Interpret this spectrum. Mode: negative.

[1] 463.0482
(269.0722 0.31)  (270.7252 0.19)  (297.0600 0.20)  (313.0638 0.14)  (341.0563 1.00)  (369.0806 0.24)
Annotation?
Tentative formulas, best first: C16H19N2O10S2- 0.69. The first would be C16H20N2O10S2 as [M-H]-. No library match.
